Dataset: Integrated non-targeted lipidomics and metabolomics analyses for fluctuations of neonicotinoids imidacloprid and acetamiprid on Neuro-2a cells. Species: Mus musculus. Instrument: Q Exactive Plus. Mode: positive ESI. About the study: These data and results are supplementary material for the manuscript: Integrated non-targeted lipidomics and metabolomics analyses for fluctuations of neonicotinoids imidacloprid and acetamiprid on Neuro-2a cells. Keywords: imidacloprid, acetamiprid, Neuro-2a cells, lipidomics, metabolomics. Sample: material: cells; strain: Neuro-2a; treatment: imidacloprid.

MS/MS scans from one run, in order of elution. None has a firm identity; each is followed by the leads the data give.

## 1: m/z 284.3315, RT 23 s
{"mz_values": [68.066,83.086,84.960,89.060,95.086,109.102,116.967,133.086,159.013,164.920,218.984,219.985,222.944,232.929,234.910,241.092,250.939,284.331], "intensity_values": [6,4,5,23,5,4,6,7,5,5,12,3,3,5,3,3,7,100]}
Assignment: Low-mass fragments fit 83.086 C6H11+.

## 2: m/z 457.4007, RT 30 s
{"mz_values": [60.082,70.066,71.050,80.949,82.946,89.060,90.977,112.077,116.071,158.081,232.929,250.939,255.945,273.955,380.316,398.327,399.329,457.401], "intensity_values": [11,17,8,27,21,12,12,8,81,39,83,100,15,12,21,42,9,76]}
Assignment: Low-mass fragments fit 116.071 C5H10NO2+, 112.077 C6H10NO+, 89.060 C4H9O2+, 71.050 C4H7O+, 70.066 C4H8N+.

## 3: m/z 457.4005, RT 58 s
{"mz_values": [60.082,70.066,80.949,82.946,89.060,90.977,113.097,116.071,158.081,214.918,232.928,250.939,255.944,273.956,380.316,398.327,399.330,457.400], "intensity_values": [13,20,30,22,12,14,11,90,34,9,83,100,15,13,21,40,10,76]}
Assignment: Low-mass fragments fit 116.071 C5H10NO2+, 113.097 C7H13O+, 89.060 C4H9O2+, 70.066 C4H8N+.

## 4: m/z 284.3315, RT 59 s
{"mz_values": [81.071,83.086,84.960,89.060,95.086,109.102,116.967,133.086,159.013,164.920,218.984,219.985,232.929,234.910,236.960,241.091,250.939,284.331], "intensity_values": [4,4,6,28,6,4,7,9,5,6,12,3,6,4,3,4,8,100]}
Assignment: Low-mass fragments fit 83.086 C6H11+, 81.071 C6H9+.

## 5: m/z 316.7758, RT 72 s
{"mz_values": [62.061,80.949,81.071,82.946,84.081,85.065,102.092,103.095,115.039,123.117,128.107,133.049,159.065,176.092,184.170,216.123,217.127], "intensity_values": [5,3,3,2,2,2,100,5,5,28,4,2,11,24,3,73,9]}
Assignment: Low-mass fragments fit 102.092 C5H12NO+.

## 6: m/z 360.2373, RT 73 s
{"mz_values": [73.029,81.071,102.092,103.095,106.087,115.039,116.107,123.117,146.100,146.118,159.066,176.092,216.123,220.118,244.871,259.174,260.150,360.239], "intensity_values": [8,7,57,6,15,7,33,57,15,100,25,13,60,16,10,7,30,62], "assignment": ["C3H5O2+","C6H9+","C5H12NO+","","C4H12NO2+","C5H7O3+","C6H14NO+","","","C7H16NO2+","C7H11O4+","C7H14NO4+","C10H18NO4+","C9H18NO5+","","","C12H22NO5+","precursor"]}
Assignment: Ion C18H34NO6+, likely [M+H]+ of C18H33NO6; structure open.
Chance of each structure for C18H33NO6 [M+H]+: COC(=O)CCC(=O)OC1CC(C)(C)N(OCC(C)(C)O)C(C)(C)C1 (34%) | CC(C)(O)CON1C(C)(C)CC(OC(=O)CCCC(=O)O)CC1(C)C (11%) | none of these (55%)

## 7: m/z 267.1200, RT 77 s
{"mz_values": [80.949,82.946,89.060,123.042,131.071,134.033,151.073,179.105,191.068,207.100,209.079,209.115,210.082,221.114,236.162,249.110,249.146,267.121], "intensity_values": [16,8,5,11,3,6,5,21,4,3,45,24,4,4,15,10,3,100], "assignment": ["","","C4H9O2+","C5H8NaO2+","C6H11O3+","","C7H12NaO2+","C9H16NaO2+ loss of C3H4O3","C9H12NaO3+ loss of C3H8O2","C10H16NaO3+ loss of C2H4O2","C9H14NaO4+ loss of C3H6O","C10H18NaO3+ loss of C2H2O2","","","","","","precursor"]}
Assignment: Best ion formula, uncertain: C12H20NaO5+. The call may need more than this one scan.

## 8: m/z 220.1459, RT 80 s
{"mz_values": [80.027,82.946,85.065,90.977,120.058,121.061,123.117,164.084,203.143,220.147], "intensity_values": [27,7,5,8,98,5,12,8,2,100], "assignment": ["C2H7ClN+","","C5H9O+","","C5H11ClN+","","","C7H15ClNO+ loss of C4H8","","precursor"]}
Assignment: Ion C11H23ClNO+, likely [M+H]+ of C11H22ClNO; structure open. Likely class: Piperidines.
Chance of each structure for C11H22ClNO [M+H]+: CC1(C)CC(O)CC(C)(C)N1CCCl (in silico) (18%) | none of these (82%)

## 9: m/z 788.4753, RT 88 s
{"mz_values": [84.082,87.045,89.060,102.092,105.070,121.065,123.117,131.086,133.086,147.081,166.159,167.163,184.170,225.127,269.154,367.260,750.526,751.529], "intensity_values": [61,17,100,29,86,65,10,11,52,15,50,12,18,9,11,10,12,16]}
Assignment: Low-mass fragments fit 166.159 C11H20N+, 133.086 C6H13O3+, 131.086 C10H11+, 121.065 C8H9O+, 105.070 C8H9+, 102.092 C5H12NO+, 89.060 C4H9O2+, 87.045 C4H7O2+, 84.082 C5H10N+.

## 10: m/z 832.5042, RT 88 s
{"mz_values": [84.081,87.045,89.060,105.070,106.074,107.071,121.065,131.071,131.086,133.086,146.118,147.081,149.096,165.091,166.159,177.113,225.128,269.154], "intensity_values": [9,21,100,90,5,5,70,5,13,54,7,18,8,6,7,7,9,10], "assignment": ["","C4H7O2+","C4H9O2+","C8H9+","","C4H11O3+","C8H9O+","C6H11O3+","C10H11+","C6H13O3+","","C10H11O+","C10H13O+","C10H13O2+","C11H20N+","C8H17O4+","C16H17O+","C18H21O2+"]}
Assignment: Ion C42H74NO15+, likely [M+NH4]+ of C42H70O15; structure open.

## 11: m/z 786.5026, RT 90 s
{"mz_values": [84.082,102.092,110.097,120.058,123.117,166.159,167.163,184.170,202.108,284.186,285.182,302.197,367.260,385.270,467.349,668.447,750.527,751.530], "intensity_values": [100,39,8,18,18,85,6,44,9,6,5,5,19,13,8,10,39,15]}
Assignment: Mass differences fit HCl to 750.527. Low-mass fragments fit 166.159 C11H20N+, 110.097 C7H12N+, 102.092 C5H12NO+, 84.082 C5H10N+.

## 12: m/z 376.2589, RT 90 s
{"mz_values": [57.071,80.949,82.946,84.082,102.092,123.117,202.108,209.129,266.893,275.175,292.202,293.186,294.190,302.187,303.190,358.249,359.253,376.260], "intensity_values": [2,3,1,4,3,2,2,3,1,1,4,9,1,12,2,2,1,100], "assignment": ["C4H9+","","","C5H10N+","C5H12NO+","","","C11H17N2O2+","","","C16H26N3O2+ loss of C5H8O","","","C17H24N3O2+ loss of C4H10O","","C21H32N3O2+ loss of H2O","","precursor"]}
Assignment: [M+H]+ of C21H33N3O3, probably CC(C)(C)C(=O)Nc1cc(NC(=O)C(C)(C)C)cc(NC(=O)C(C)(C)C)c1.
Chance of each structure for C21H33N3O3 [M+H]+: CC(C)(C)C(=O)Nc1cc(NC(=O)C(C)(C)C)cc(NC(=O)C(C)(C)C)c1 (73%) | none of these (27%)

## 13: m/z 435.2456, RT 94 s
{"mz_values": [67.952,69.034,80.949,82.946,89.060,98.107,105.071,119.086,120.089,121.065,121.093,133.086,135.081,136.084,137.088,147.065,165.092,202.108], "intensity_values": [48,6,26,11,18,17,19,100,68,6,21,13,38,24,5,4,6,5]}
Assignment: Low-mass fragments fit 119.086 C9H11+, 105.071 C8H9+, 89.060 C4H9O2+, 69.034 C4H5O+.

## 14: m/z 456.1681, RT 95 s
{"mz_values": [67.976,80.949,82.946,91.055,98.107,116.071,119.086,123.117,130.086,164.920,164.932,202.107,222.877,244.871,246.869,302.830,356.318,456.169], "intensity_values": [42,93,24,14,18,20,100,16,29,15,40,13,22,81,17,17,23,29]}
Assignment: Low-mass fragments fit 119.086 C9H11+, 116.071 C5H10NO2+, 91.055 C7H7+.

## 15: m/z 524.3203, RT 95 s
{"mz_values": [71.086,80.949,82.946,87.045,89.060,105.070,119.086,120.089,121.065,123.021,131.086,133.086,147.081,165.091,177.113,209.118,220.999,244.871], "intensity_values": [8,57,14,11,100,90,68,9,90,10,8,67,15,27,8,9,10,9], "assignment": ["C5H11+","","","C4H7O2+","","C8H9+","C9H11+","","C8H9O+","","C10H11+","","C10H11O+","C10H13O2+","","C12H17O3+","",""]}
Assignment: Best ion formula, uncertain: C28H46NO8+.

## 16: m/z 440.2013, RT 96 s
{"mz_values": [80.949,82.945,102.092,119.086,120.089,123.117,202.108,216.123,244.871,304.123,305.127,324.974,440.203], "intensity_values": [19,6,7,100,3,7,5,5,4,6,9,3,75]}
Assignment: Low-mass fragments fit 119.086 C9H11+, 102.092 C5H12NO+.

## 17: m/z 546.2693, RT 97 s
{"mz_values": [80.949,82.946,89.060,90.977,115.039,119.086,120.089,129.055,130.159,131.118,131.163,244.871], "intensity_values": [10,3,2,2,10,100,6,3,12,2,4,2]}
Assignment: Low-mass fragments fit 130.159 C8H20N+, 119.086 C9H11+, 115.039 C5H7O3+.

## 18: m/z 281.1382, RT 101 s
{"mz_values": [57.034,69.034,80.949,82.946,83.050,85.029,90.977,91.040,107.086,111.045,129.055,133.065,135.081,149.024,150.027,164.920,164.931,240.887], "intensity_values": [11,29,18,68,14,14,11,10,41,13,11,64,100,27,28,27,47,11], "assignment": ["C3H5O+","C4H5O+","","","C5H7O+","C4H5O2+","","C3H7O3+","C8H11+","C6H7O2+","C6H9O3+","C9H9O+","C9H11O+","C8H5O3+","","","",""]}
Assignment: Best ion formula, uncertain: C15H21O5+.

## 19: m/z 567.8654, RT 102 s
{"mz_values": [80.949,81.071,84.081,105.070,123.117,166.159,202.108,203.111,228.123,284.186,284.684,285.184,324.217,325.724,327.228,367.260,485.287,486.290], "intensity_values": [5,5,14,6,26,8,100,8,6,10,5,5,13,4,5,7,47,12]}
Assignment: Low-mass fragments fit 166.159 C11H20N+, 105.070 C8H9+, 84.081 C5H10N+.

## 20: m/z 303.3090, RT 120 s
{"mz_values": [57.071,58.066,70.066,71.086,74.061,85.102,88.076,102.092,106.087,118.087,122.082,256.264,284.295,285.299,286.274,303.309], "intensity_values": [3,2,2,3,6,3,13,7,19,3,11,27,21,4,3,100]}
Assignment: Best ion formula, uncertain: C18H40NO2+. The selected precursor is its M+1 isotope peak.

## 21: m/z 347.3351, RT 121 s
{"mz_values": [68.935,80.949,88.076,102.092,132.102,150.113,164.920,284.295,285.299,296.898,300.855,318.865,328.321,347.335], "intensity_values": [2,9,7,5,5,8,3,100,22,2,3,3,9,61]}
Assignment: Best ion formula, uncertain: C20H44NO3+. The selected precursor is its M+1 isotope peak.

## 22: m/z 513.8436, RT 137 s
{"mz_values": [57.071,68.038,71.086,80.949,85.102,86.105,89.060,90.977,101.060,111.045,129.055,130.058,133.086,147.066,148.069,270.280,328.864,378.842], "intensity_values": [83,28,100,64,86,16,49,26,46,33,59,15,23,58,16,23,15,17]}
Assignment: Low-mass fragments fit 133.086 C6H13O3+, 129.055 C6H9O3+, 111.045 C6H7O2+, 101.060 C5H9O2+, 89.060 C4H9O2+, 85.102 C6H13+, 71.086 C5H11+.

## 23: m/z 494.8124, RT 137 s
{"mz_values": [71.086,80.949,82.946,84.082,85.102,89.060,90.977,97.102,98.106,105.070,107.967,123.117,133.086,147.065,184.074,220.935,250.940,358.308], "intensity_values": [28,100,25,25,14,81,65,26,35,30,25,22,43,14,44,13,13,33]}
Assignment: Low-mass fragments fit 133.086 C6H13O3+, 105.070 C8H9+, 97.102 C7H13+, 89.060 C4H9O2+, 85.102 C6H13+, 84.082 C5H10N+, 71.086 C5H11+.

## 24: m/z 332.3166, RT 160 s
{"mz_values": [56.050,57.071,58.066,71.086,74.061,80.949,86.061,88.076,91.055,98.985,118.087,122.082,181.102,258.939,284.295,285.299,314.305,332.316], "intensity_values": [3,2,3,3,8,5,2,3,5,6,4,17,2,2,39,6,4,100], "assignment": ["C3H6N+","C4H9+","C3H8N+","C5H11+","C3H8NO+","","C4H8NO+","C4H10NO+","C7H7+","","C5H12NO2+","C4H12NO3+","","","C18H38NO+ loss of CH4O2","","C19H40NO2+ loss of H2O","precursor"]}
Assignment: Ion C19H42NO3+, likely [M+H]+ of C19H41NO3; structure open.
Chance of each structure for C19H41NO3 [M+H]+: CCCCCCCCCCCCCCC[N+]([O-])(CCO)CCO (in silico) (16%) | none of these (84%)

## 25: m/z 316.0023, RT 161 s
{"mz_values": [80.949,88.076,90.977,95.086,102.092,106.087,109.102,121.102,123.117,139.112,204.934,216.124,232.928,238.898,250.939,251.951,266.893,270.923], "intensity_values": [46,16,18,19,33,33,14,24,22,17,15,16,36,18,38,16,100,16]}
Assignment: Low-mass fragments fit 109.102 C8H13+, 106.087 C4H12NO2+, 102.092 C5H12NO+, 95.086 C7H11+, 88.076 C4H10NO+.
